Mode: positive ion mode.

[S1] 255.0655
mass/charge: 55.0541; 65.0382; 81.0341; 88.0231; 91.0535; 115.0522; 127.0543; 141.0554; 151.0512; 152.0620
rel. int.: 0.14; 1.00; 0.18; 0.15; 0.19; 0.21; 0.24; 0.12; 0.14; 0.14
ion: -; C5H5+ (C10H6O4 lost); C5H5O+ (C10H6O3 lost); -; C7H7+ (C8H4O4 lost); C9H7+ (C6H4O4 lost); C10H7+ (C5H4O4 lost); -; -; -
Interpretation: Tentatively Daidzein, O=c1c(-c2ccc(O)cc2)coc2cc(O)ccc12 or a related isomer (C15H10O4, [M+H]+). Likely class: Benzene and substituted derivatives. (p = 0.56). tR 1.5 min.
Ranked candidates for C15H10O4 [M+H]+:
  Daidzein, O=c1c(-c2ccc(O)cc2)coc2cc(O)ccc12, p=35%
  other, p=65%

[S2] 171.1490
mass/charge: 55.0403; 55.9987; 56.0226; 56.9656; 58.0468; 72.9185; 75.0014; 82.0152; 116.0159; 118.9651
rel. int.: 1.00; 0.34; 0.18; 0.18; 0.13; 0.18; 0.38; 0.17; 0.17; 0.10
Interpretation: The ion is C9H19N2O+. This scan alone may not settle the call. Much of the strong signal is not assigned to this ion. tR 1.5 min.

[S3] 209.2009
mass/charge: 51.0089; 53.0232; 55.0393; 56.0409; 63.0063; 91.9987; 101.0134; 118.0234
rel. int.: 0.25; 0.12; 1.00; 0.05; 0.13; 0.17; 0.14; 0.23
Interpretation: Tentative composition C13H25N2+. This scan alone may not settle the call. Much of the strong signal is not assigned to this ion. tR 1.5 min.

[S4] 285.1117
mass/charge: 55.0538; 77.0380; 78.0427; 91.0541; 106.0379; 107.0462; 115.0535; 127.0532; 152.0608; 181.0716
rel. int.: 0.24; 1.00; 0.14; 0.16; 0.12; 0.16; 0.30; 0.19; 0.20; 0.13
ion: C4H7+; C6H5+; -; C7H7+ (C10H10O4 lost); -; -; C9H7+ (C8H10O4 lost); C10H7+ (C7H10O4 lost); -; -
Interpretation: C17H17O4+; most likely C17H16O4 as [M+H]+. No structure assigned. (p = 0.87). tR 1.6 min.

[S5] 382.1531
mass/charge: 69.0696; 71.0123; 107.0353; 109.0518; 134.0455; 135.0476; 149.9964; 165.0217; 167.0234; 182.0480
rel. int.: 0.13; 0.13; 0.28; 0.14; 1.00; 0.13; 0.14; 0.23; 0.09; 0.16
ion: C5H9+; C3H3O2+; C4H3N4+; -; -; -; -; -; -; -
Interpretation: Tentatively CSc1nc(NCC=C(C)C)c2ncn(C3OC(CO)C(O)C3O)c2n1 (C16H23N5O4S, [M+H]+). (p = 0.62). tR 1.6 min.
Ranked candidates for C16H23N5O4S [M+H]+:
  CSc1nc(NCC=C(C)C)c2ncn(C3OC(CO)C(O)C3O)c2n1, p=62%
  other, p=38%

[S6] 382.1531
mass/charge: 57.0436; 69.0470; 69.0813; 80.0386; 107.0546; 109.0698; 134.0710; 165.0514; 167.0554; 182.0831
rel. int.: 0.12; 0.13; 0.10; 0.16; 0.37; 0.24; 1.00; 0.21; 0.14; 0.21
ion: C2H5N2+; -; -; -; -; -; C7H8N3+; -; C6H7N4O2+; C6H16NO3S+
Interpretation: Tentatively CSc1nc(NCC=C(C)C)c2ncn(C3OC(CO)C(O)C3O)c2n1 (C16H23N5O4S, [M+H]+). Likely class: Purine nucleosides. This scan alone may not settle the call. (p = 0.58). tR 1.6 min.
Ranked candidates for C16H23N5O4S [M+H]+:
  CSc1nc(NCC=C(C)C)c2ncn(C3OC(CO)C(O)C3O)c2n1, p=58%
  other, p=42%

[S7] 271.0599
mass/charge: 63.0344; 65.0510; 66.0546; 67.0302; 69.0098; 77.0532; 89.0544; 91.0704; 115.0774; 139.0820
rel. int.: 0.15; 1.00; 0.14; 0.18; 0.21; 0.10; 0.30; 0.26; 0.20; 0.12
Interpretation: The ion is C15H11O5+. This scan alone may not settle the call. Much of the strong signal is not assigned to this ion. tR 1.6 min.

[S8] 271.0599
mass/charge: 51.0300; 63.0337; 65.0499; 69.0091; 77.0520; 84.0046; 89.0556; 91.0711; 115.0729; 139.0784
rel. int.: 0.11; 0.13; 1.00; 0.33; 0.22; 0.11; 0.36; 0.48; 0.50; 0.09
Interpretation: The ion is C15H11O5+. This scan alone may not settle the call. Much of the strong signal is not assigned to this ion. tR 1.7 min.

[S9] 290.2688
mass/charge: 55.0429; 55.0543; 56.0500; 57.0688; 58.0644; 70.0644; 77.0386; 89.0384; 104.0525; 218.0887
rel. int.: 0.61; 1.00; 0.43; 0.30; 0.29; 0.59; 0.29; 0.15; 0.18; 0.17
ion: -; C4H7+; C3H6N+; C4H9+; C3H8N+; C4H8N+; C6H5+; -; -; -
Interpretation: C16H36NO3+; most likely C16H35NO3 as [M+H]+. No structure assigned. This scan alone may not settle the call. (p = 0.82). tR 1.7 min.
Ranked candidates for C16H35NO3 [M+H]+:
  2-[decyl-[2-(2-hydroxyethoxy)ethyl]amino]ethanol, CCCCCCCCCCN(CCO)CCOCCO, p=39%
  2-[2-decoxyethyl(2-hydroxyethyl)amino]ethanol, CCCCCCCCCCOCCN(CCO)CCO, p=27%
  other, p=34%

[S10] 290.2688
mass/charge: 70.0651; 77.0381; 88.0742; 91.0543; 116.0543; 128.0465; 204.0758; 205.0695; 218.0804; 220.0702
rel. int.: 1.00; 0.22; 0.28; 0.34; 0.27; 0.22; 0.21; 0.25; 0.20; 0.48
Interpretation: Tentative composition C16H36NO3+. This scan alone may not settle the call. tR 1.7 min.

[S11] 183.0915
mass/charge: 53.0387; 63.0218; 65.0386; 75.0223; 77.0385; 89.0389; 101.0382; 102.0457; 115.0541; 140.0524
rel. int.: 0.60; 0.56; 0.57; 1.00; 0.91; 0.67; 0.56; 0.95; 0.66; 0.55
ion: C4H5+ (C8H6N2 lost); C5H3+ (C7H8N2 lost); C5H5+ (C7H6N2 lost); -; C6H5+ (C6H6N2 lost); C7H5+ (C5H6N2 lost); C8H5+ (C4H6N2 lost); -; C9H7+ (C3H4N2 lost); -
Interpretation: C12H11N2+; most likely C12H10N2 as [M+H]+. No structure assigned. This scan alone may not settle the call. (p = 0.92). tR 1.7 min.
Ranked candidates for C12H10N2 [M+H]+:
  5,10-dihydrophenazine, c1ccc2c(c1)Nc1ccccc1N2, p=7%
  9H-carbazol-3-amine, Nc1ccc2[nH]c3ccccc3c2c1, p=5%
  other, p=88%

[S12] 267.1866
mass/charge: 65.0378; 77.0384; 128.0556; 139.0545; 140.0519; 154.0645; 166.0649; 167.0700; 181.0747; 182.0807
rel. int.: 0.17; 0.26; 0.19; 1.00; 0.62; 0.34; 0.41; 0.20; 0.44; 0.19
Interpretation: Likely calcium adduct ion: CaC14H29NO+. (p = 0.55). tR 1.7 min.

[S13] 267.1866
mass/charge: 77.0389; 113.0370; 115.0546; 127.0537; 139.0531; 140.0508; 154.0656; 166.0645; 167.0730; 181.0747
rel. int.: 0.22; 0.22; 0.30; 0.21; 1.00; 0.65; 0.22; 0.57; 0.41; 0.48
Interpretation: Likely calcium adduct ion: CaC14H29NO+. (p = 0.55). tR 1.7 min.

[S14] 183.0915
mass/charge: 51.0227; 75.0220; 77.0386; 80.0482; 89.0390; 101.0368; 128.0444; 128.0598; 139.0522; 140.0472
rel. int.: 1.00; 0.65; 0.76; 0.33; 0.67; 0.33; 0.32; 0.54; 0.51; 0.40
ion: C4H3+ (C8H8N2 lost); -; C6H5+ (C6H6N2 lost); C5H6N+ (C7H5N lost); C7H5+ (C5H6N2 lost); C8H5+ (C4H6N2 lost); -; -; C11H7+ (CH4N2 lost); -
Interpretation: C12H11N2+; most likely C12H10N2 as [M+H]+. No structure assigned. This scan alone may not settle the call. (p = 0.92). tR 1.7 min.
Ranked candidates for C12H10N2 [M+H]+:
  5,10-dihydrophenazine, c1ccc2c(c1)Nc1ccccc1N2, p=18%
  9H-carbazol-3-amine, Nc1ccc2[nH]c3ccccc3c2c1, p=4%
  other, p=78%

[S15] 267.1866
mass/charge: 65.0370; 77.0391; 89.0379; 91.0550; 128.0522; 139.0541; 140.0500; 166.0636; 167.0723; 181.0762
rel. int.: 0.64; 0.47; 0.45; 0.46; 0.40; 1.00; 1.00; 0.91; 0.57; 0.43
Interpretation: Likely calcium adduct ion: CaC14H29NO+. (p = 0.55). tR 1.7 min.

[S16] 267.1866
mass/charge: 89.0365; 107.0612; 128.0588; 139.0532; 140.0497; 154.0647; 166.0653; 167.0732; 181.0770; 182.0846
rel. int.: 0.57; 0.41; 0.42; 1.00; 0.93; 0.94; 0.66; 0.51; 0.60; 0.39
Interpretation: Likely calcium adduct ion: CaC14H29NO+. (p = 0.55). tR 1.7 min.

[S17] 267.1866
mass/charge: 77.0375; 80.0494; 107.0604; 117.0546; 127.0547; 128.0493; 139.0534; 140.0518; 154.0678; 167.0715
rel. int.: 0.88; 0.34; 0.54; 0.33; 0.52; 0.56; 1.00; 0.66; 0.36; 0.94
ion: C6H5+ (C12H18N2 lost); C5H6N+ (C13H17N lost); C6H7N2+ (C12H16 lost); -; C10H7+ (C8H16N2 lost); C9H6N+ (C9H17N lost); C11H7+ (C7H16N2 lost); -; -; -
Interpretation: The ion is C18H23N2+. This scan alone may not settle the call. (p = 0.97). tR 1.8 min.

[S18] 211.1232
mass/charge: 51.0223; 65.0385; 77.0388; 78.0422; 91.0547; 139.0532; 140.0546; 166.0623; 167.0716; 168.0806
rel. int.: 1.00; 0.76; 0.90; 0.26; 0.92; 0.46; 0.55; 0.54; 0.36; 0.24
ion: C4H3+ (C10H12N2 lost); C5H5+ (C9H10N2 lost); C6H5+ (C8H10N2 lost); -; C7H7+ (C7H8N2 lost); C11H7+ (C3H8N2 lost); -; -; -; C12H10N+ (C2H5N lost)
Interpretation: C14H15N2+; most likely C14H14N2 as [M+H]+. No structure assigned. (p = 0.89). tR 1.8 min.
Ranked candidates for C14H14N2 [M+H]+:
  N,N-diphenylaziridin-1-amine, c1ccc(N(c2ccccc2)N2CC2)cc1, p=7%
  2-ethenyl-1,1-diphenylhydrazine, C=CNN(c1ccccc1)c1ccccc1, p=5%
  other, p=88%

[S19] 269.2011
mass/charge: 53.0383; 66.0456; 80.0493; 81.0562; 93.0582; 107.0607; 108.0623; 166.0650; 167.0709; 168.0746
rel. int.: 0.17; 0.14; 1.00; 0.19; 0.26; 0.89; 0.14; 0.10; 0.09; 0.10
ion: C4H5+; -; C5H6N+ (C13H19N lost); -; -; C6H7N2+ (C12H18 lost); -; -; -; -
Interpretation: Likely 6PPD, CC(C)CC(C)Nc1ccc(Nc2ccccc2)cc1 (C18H24N2, [M+H]+). Likely class: Organonitrogen compounds. (p = 0.88). tR 1.8 min.
Ranked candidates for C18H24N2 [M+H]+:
  6PPD, CC(C)CC(C)Nc1ccc(Nc2ccccc2)cc1, p=88%
  4-N-hexan-2-yl-1-N-phenylbenzene-1,4-diamine, CCCCC(C)Nc1ccc(Nc2ccccc2)cc1, p=4%
  other, p=8%

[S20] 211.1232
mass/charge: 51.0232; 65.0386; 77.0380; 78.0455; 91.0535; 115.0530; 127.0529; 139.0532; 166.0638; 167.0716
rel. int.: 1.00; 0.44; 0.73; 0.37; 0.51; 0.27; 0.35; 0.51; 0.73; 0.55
ion: C4H3+ (C10H12N2 lost); C5H5+ (C9H10N2 lost); C6H5+ (C8H10N2 lost); -; C7H7+ (C7H8N2 lost); C9H7+ (C5H8N2 lost); C10H7+ (C4H8N2 lost); C11H7+ (C3H8N2 lost); C12H8N+ (C2H7N lost); -
Interpretation: C14H15N2+; most likely C14H14N2 as [M+H]+. No structure assigned. (p = 0.88). tR 1.8 min.
Ranked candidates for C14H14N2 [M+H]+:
  N,N-diphenylaziridin-1-amine, c1ccc(N(c2ccccc2)N2CC2)cc1, p=7%
  2-ethenyl-1,1-diphenylhydrazine, C=CNN(c1ccccc1)c1ccccc1, p=5%
  other, p=88%

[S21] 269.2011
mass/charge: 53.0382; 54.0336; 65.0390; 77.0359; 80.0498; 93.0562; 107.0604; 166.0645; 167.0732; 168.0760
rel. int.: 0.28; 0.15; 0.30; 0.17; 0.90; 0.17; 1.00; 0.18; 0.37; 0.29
ion: C4H5+; C3H4N+; C5H5+; -; C5H6N+ (C13H19N lost); -; C6H7N2+ (C12H18 lost); -; -; -
Interpretation: Likely 6PPD, CC(C)CC(C)Nc1ccc(Nc2ccccc2)cc1 (C18H24N2, [M+H]+). (p = 0.86). tR 1.8 min.
Ranked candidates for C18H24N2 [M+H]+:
  6PPD, CC(C)CC(C)Nc1ccc(Nc2ccccc2)cc1, p=86%
  4-N-hexan-2-yl-1-N-phenylbenzene-1,4-diamine, CCCCC(C)Nc1ccc(Nc2ccccc2)cc1, p=4%
  other, p=10%

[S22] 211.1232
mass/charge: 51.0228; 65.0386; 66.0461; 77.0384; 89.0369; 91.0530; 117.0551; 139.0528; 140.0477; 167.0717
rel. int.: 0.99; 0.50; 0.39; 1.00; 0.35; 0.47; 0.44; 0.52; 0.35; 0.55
ion: C4H3+ (C10H12N2 lost); C5H5+ (C9H10N2 lost); -; C6H5+ (C8H10N2 lost); C7H5+ (C7H10N2 lost); C7H7+ (C7H8N2 lost); -; C11H7+ (C3H8N2 lost); C10H6N+ (C4H9N lost); -
Interpretation: C14H15N2+; most likely C14H14N2 as [M+H]+. No structure assigned. (p = 0.87). tR 1.8 min.
Ranked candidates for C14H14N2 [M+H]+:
  N,N-diphenylaziridin-1-amine, c1ccc(N(c2ccccc2)N2CC2)cc1, p=7%
  2-ethenyl-1,1-diphenylhydrazine, C=CNN(c1ccccc1)c1ccccc1, p=5%
  other, p=88%

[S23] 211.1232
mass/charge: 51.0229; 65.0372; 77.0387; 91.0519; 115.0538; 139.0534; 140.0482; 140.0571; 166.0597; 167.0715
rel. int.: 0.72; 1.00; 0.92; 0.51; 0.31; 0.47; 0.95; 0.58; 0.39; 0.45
ion: C4H3+ (C10H12N2 lost); C5H5+ (C9H10N2 lost); C6H5+ (C8H10N2 lost); -; C9H7+ (C5H8N2 lost); C11H7+ (C3H8N2 lost); C10H6N+ (C4H9N lost); -; -; -
Interpretation: C14H15N2+; most likely C14H14N2 as [M+H]+. No structure assigned. (p = 0.88). tR 1.8 min.
Ranked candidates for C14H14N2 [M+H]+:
  N,N-diphenylaziridin-1-amine, c1ccc(N(c2ccccc2)N2CC2)cc1, p=7%
  2-ethenyl-1,1-diphenylhydrazine, C=CNN(c1ccccc1)c1ccccc1, p=5%
  other, p=88%

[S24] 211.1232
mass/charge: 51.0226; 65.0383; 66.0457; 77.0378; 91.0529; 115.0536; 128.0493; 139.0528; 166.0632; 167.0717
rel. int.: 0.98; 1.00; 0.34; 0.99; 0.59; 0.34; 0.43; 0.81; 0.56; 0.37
ion: C4H3+ (C10H12N2 lost); C5H5+ (C9H10N2 lost); -; C6H5+ (C8H10N2 lost); C7H7+ (C7H8N2 lost); C9H7+ (C5H8N2 lost); C9H6N+ (C5H9N lost); C11H7+ (C3H8N2 lost); C12H8N+ (C2H7N lost); -
Interpretation: C14H15N2+; most likely C14H14N2 as [M+H]+. No structure assigned. (p = 0.87). tR 1.8 min.
Ranked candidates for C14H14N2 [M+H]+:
  N,N-diphenylaziridin-1-amine, c1ccc(N(c2ccccc2)N2CC2)cc1, p=7%
  2-ethenyl-1,1-diphenylhydrazine, C=CNN(c1ccccc1)c1ccccc1, p=5%
  other, p=88%

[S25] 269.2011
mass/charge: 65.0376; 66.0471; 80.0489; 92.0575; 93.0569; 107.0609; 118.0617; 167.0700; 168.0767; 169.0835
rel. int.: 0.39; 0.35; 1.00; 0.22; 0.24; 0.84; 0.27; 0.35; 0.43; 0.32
ion: C5H5+; -; C5H6N+ (C13H19N lost); -; -; C6H7N2+ (C12H18 lost); -; -; -; -
Interpretation: Likely 6PPD, CC(C)CC(C)Nc1ccc(Nc2ccccc2)cc1 (C18H24N2, [M+H]+). (p = 0.83). tR 1.8 min.
Ranked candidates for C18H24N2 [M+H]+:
  6PPD, CC(C)CC(C)Nc1ccc(Nc2ccccc2)cc1, p=83%
  4-N-hexan-2-yl-1-N-phenylbenzene-1,4-diamine, CCCCC(C)Nc1ccc(Nc2ccccc2)cc1, p=4%
  other, p=13%

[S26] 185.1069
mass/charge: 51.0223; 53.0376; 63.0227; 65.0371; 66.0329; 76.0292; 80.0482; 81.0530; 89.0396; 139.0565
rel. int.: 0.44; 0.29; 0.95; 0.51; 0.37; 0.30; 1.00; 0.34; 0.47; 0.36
ion: C4H3+ (C8H10N2 lost); C4H5+ (C8H8N2 lost); C5H3+ (C7H10N2 lost); C5H5+ (C7H8N2 lost); C4H4N+ (C8H9N lost); -; C5H6N+ (C7H7N lost); -; C7H5+ (C5H8N2 lost); -
Interpretation: Tentative composition C12H13N2+. (p = 0.68). tR 1.8 min.
Ranked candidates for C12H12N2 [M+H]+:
  Hydrazobenzene, c1ccc(NNc2ccccc2)cc1, p=24%
  N-Phenyl-1,4-benzenediamine, Nc1ccc(Nc2ccccc2)cc1, p=8%
  other, p=68%

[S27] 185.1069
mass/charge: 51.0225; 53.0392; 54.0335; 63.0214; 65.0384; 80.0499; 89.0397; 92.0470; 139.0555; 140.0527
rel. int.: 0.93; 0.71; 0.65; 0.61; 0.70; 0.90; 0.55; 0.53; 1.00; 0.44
ion: C4H3+ (C8H10N2 lost); C4H5+ (C8H8N2 lost); C3H4N+ (C9H9N lost); C5H3+ (C7H10N2 lost); C5H5+ (C7H8N2 lost); C5H6N+ (C7H7N lost); C7H5+ (C5H8N2 lost); -; -; -
Interpretation: C12H13N2+; most likely C12H12N2 as [M+H]+. No structure assigned. (p = 0.97). tR 1.8 min.
Ranked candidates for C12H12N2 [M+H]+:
  N-Phenyl-1,4-benzenediamine, Nc1ccc(Nc2ccccc2)cc1, p=22%
  2-N-phenylbenzene-1,2-diamine, Nc1ccccc1Nc1ccccc1, p=4%
  other, p=74%

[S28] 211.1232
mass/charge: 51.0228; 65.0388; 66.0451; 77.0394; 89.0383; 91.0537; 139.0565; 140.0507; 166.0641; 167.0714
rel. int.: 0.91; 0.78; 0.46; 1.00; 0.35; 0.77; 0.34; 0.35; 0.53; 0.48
ion: C4H3+ (C10H12N2 lost); C5H5+ (C9H10N2 lost); -; C6H5+ (C8H10N2 lost); C7H5+ (C7H10N2 lost); C7H7+ (C7H8N2 lost); -; C10H6N+ (C4H9N lost); C12H8N+ (C2H7N lost); -
Interpretation: C14H15N2+; most likely C14H14N2 as [M+H]+. No structure assigned. (p = 0.88). tR 1.8 min.
Ranked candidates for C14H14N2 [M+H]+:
  N,N-diphenylaziridin-1-amine, c1ccc(N(c2ccccc2)N2CC2)cc1, p=7%
  2-ethenyl-1,1-diphenylhydrazine, C=CNN(c1ccccc1)c1ccccc1, p=5%
  other, p=88%

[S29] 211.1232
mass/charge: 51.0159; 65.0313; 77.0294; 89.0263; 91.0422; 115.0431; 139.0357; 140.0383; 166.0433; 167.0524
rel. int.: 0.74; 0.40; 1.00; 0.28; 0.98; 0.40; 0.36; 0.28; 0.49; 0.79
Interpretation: Tentative composition C14H15N2+. This scan alone may not settle the call. Much of the strong signal is not assigned to this ion. tR 1.9 min.

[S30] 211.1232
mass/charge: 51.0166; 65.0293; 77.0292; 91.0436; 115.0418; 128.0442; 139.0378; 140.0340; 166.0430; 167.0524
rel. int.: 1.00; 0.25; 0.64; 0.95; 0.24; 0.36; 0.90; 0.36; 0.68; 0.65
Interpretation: Tentative composition C14H15N2+. This scan alone may not settle the call. Much of the strong signal is not assigned to this ion. tR 1.9 min.

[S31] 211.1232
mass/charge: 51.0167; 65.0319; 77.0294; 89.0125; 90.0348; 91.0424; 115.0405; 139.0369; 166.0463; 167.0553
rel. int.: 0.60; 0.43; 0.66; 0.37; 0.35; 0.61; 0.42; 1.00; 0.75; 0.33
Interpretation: Tentative composition C14H15N2+. This scan alone may not settle the call. Much of the strong signal is not assigned to this ion. tR 1.9 min.

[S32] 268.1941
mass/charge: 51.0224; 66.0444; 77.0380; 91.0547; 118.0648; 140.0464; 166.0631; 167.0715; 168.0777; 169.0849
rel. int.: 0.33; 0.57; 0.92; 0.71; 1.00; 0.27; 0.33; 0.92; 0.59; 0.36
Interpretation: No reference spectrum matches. No formula scored well. tR 1.9 min.

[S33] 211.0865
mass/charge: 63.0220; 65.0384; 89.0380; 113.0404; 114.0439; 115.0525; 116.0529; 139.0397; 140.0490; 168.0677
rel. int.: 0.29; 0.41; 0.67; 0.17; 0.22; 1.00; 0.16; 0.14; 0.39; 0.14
ion: C5H3+ (C8H8N2O lost); C5H5+ (C8H6N2O lost); C7H5+ (C6H6N2O lost); -; -; C9H7+ (C4H4N2O lost); -; -; C10H6N+ (C3H5NO lost); -
Interpretation: C13H11N2O+; most likely C13H10N2O as [M+H]+. No structure assigned. (p = 0.87). tR 1.9 min.

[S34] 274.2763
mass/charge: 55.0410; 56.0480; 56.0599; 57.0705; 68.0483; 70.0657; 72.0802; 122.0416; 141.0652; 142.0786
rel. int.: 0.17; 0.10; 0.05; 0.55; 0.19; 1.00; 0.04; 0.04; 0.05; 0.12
ion: -; C3H6N+; -; C4H9+; C4H6N+; C4H8N+; C4H10N+; -; -; -
Interpretation: Likely Lauryldiethanolamine, CCCCCCCCCCCCN(CCO)CCO or a close isomer (C16H35NO2, [M+H]+). Likely class: Organonitrogen compounds. (p = 0.82). tR 1.9 min.
Ranked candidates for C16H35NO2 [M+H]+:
  Lauryldiethanolamine, CCCCCCCCCCCCN(CCO)CCO, p=82%
  other, p=18%

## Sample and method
Sample origin: Antarctic bacteria
Instrument: Agilent QTOF
Medium: IMA
Treatment: lipopolysaccharide (LPS)
Data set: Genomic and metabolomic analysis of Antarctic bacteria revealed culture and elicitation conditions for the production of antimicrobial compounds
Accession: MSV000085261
